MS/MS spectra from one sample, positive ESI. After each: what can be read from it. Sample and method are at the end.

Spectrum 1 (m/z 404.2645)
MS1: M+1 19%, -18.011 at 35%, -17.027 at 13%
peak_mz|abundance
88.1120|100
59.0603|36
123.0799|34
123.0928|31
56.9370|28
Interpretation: Ion formula probably C20H38NO7+. This scan alone may not settle the call. Estimated probability 0.74. Retention 13.5 min. CE 30.
Fragment ions: 88.1120 = C5H14N+; 123.0799 = C8H11O+

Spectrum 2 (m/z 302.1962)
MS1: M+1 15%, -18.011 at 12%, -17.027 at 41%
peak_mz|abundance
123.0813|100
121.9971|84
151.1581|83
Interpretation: Ion formula probably C15H28NO5+. This scan alone may not settle the call. Retention 13.5 min. CE 30.

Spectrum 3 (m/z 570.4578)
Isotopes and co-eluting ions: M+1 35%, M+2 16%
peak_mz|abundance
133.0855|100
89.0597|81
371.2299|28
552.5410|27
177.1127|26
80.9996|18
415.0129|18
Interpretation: Likely formula C29H60O9 ([M+NH4]+, ion C29H64NO9+). Likely class: Organooxygen compounds. This scan alone may not settle the call. Estimated probability 0.86. Retention 13.6 min. CE 30.
Fragment ions: 89.0597 = C4H9O2+; 133.0855 = C6H13O3+; 177.1127 = C8H17O4+
Ranked candidates for C29H60O9 [M+NH4]+: CCCCCCCCCCCCCOCCOCCOCCOCCOCCOCCOCCOCCO 29%; CC(C)CCCCCCCCCCOCCOCCOCCOCCOCCOCCOCCOCCO 4%; CCCCCCCCCCCCOCC(C)OCCOCCOCCOCCOCCOCCOCCO 3%; none of these 64%

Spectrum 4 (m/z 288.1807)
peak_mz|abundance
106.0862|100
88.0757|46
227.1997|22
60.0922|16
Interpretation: Ion formula C14H26NO5+; adduct and structure open. This scan alone may not settle the call. Estimated probability 0.96. The spectrum may be mixed. Retention 13.6 min. CE 30.
Fragment ions: 88.0757 = C4H10NO+; 106.0862 = C4H12NO2+

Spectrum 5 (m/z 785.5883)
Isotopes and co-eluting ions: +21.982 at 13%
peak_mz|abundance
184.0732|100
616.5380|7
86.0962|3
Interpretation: Likely formula C44H82NO8P ([M+H]+, ion C44H83NO8P+). Likely class: Glycerophospholipids. The selected precursor is its M+1 isotope peak. Estimated probability 0.92. Retention 13.6 min. CE 30.

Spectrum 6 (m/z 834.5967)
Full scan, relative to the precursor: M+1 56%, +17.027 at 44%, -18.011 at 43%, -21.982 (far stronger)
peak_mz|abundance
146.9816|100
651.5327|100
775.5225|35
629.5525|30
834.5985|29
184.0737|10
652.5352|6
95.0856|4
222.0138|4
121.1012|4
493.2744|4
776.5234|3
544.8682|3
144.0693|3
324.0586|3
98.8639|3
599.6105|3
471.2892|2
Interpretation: Ion formula probably C46H86NNaO8P+. Likely class: Glycerophospholipids. Estimated probability 0.59. Retention 13.6 min. CE 30.
Fragment ions: 95.0856 = C7H11+; 146.9816 = C2H5NaO4P+; 629.5525 = C44H71NO+•; 775.5225 = C43H77NaO8P+ (C3H9N lost); 834.5985 = C46H86NNaO8P+ precursor

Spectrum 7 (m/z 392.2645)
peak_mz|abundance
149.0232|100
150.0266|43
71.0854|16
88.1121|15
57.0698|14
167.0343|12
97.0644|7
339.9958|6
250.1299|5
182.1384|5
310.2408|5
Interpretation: Ion formula probably C19H38NO7+. This ion alone may not settle the call. Estimated probability 0.64. The spectrum may be mixed. Retention 13.6 min. CE 30.
Fragment ions: 57.0698 = C4H9+; 71.0854 = C5H11+; 88.1121 = C5H14N+; 97.0644 = C6H9O+; 149.0232 = C8H5O3+; 167.0343 = C8H7O4+

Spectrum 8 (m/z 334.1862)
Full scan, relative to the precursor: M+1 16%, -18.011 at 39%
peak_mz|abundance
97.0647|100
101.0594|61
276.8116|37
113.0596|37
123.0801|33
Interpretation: Ion formula probably C15H28NO7+. This scan alone may not settle the call. Estimated probability 0.88. Retention 13.5 min. CE 30.
Fragment ions: 97.0647 = C6H9O+; 101.0594 = C5H9O2+; 113.0596 = C6H9O2+; 123.0801 = C8H11O+

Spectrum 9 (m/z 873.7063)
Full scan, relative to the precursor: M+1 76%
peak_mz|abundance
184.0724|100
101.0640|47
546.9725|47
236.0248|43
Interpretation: Ion formula probably C49H98N2O8P+. This scan alone may not settle the call. Retention 13.5 min. CE 30.

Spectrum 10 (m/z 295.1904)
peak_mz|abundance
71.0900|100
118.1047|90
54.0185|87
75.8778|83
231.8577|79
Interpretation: Ion formula probably C17H27O4+. This scan alone may not settle the call. Some main peaks are unassigned, so the spectrum may be mixed. The spectrum may be mixed. Retention 13.6 min. CE 30.

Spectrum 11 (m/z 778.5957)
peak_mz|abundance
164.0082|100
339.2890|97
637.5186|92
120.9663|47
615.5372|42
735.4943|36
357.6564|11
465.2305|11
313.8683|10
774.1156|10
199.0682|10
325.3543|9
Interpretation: Ion formula probably C42H85NO9P+. This scan alone may not settle the call. The spectrum may be mixed. Retention 13.6 min. CE 30.

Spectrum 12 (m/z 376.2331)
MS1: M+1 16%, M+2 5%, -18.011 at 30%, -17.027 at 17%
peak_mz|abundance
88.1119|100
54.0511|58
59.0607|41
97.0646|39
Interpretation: Ion formula probably C18H34NO7+. This scan alone may not settle the call. Estimated probability 0.69. Retention 13.6 min. CE 30.
Fragment ions: 88.1119 = C5H14N+; 97.0646 = C6H9O+

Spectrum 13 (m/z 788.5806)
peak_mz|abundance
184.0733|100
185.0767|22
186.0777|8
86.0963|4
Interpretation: Ion formula probably C43H83NO9P+. The spectrum may be mixed. Retention 13.6 min. CE 30.
Fragment ions: 184.0733 = C5H15NO4P+

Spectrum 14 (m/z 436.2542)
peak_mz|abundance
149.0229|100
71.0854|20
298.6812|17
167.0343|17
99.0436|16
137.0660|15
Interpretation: Fragments with one fitting formula: 99.0436 C5H7O2+, 71.0854 C5H11+. No confident formula. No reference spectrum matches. The spectrum may be mixed. Retention 13.5 min. CE 30.

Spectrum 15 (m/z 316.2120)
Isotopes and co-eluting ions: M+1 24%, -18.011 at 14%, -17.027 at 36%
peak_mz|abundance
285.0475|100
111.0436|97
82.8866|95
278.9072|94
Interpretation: Ion formula probably C16H30NO5+. This scan alone may not settle the call. Some main peaks are unassigned, so the spectrum may be mixed. Retention 13.6 min. CE 30.

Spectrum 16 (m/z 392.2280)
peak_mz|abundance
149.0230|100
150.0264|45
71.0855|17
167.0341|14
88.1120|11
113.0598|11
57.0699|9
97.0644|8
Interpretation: Ion formula probably C18H34NO8+. This ion alone may not settle the call. Estimated probability 0.70. The spectrum may be mixed. Retention 13.5 min. CE 30.
Fragment ions: 57.0699 = C4H9+; 71.0855 = C5H11+; 88.1120 = C5H14N+; 97.0644 = C6H9O+; 113.0598 = C6H9O2+; 149.0230 = C8H5O3+; 167.0341 = C8H7O4+

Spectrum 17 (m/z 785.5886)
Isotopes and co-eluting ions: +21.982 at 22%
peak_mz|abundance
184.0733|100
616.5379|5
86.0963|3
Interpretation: Likely formula C44H82NO8P ([M+H]+, ion C44H83NO8P+). Likely class: Glycerophospholipids. The selected precursor is its M+1 isotope peak. Estimated probability 0.92. Retention 13.5 min. CE 30.

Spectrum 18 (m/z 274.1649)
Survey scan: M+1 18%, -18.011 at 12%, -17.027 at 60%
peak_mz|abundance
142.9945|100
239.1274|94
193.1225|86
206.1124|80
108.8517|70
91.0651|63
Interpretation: Ion formula probably C13H24NO5+. This scan alone may not settle the call. Retention 13.6 min. CE 30.

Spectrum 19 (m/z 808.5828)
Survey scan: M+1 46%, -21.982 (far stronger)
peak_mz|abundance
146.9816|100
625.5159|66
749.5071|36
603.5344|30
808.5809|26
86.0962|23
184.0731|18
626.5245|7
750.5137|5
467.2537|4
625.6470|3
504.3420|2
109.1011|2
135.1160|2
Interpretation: Likely formula C44H84NO8P ([M+Na]+, ion C44H84NNaO8P+). Likely class: Glycerophospholipids. Estimated probability 0.72. Retention 13.5 min. CE 30.
Fragment ions: 86.0962 = C5H12N+; 146.9816 = C2H5NaO4P+; 467.2537 = C23H41NaO6P+; 603.5344 = C39H71O4+; 749.5071 = C41H75NaO8P+ (C3H9N lost); 808.5809 = C44H84NNaO8P+ precursor

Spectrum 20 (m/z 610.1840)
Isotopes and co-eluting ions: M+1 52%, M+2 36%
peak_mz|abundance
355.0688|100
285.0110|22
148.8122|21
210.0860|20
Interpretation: Likely siloxane background ion. This scan alone may not settle the call. Estimated probability 0.93. Retention 13.6 min. CE 30.

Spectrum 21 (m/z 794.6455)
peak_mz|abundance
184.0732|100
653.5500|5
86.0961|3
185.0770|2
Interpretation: Probably PC 35:0, C43H86NO8P, as [M+NH4]+. The selected precursor is its M+1 isotope peak. Estimated probability 0.86. The spectrum may be mixed. Retention 13.6 min. CE 30.

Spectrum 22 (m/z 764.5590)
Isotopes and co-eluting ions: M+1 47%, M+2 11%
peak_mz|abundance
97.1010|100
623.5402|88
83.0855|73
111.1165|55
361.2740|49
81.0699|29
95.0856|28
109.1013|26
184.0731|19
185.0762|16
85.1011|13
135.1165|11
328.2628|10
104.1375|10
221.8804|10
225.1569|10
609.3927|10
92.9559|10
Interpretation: Ion formula probably C44H79NO7P+. Estimated probability 0.79. Retention 13.5 min. CE 30.
Fragment ions: 81.0699 = C6H9+; 83.0855 = C6H11+; 85.1011 = C6H13+; 95.0856 = C7H11+; 97.1010 = C7H13+; 109.1013 = C8H13+; 111.1165 = C8H15+; 135.1165 = C10H15+; 184.0731 = C5H15NO4P+; 328.2628 = C22H34NO+; 361.2740 = C23H37O3+; 623.5402 = C42H71O3+

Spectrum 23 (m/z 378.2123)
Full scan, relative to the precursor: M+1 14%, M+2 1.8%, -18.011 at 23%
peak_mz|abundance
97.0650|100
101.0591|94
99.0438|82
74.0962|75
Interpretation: Ion formula probably C17H32NO8+. Estimated probability 0.59. Retention 13.6 min. CE 30.
Fragment ions: 74.0962 = C4H12N+; 97.0650 = C6H9O+; 99.0438 = C5H7O2+; 101.0591 = C5H9O2+

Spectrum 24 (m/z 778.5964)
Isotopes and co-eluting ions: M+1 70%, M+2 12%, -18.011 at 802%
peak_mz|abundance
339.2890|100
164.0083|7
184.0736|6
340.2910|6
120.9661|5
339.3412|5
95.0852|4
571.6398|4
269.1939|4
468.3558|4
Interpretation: Ion formula probably C42H85NO9P+. Retention 13.5 min. CE 30.
Fragment ions: 95.0852 = C7H11+; 184.0736 = C5H15NO4P+; 339.2890 = C21H39O3+

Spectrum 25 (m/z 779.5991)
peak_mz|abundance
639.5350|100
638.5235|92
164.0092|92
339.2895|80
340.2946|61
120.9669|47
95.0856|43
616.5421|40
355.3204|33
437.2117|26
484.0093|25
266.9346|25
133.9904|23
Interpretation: Ion formula probably C42H85NO9P+. The selected precursor is its M+1 isotope peak. Estimated probability 0.70. The spectrum may be mixed. Retention 13.6 min. CE 30.

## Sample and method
Source: Caenorhabditis elegans
Acquired on: Thermo Orbitrap ID-X Tribrid
Run details: time: day 1 adult; genotype: wild type; material: whole worms (day 1 adults); method: positive mode lipidomics, C18; medium: NGM plates with OP50, 51 mM NaCl; chromatography: Reversed phase; Thermo Accucore Vanquish C18+ UHPLC (100 x 2.1mm, 1.5um)
Title: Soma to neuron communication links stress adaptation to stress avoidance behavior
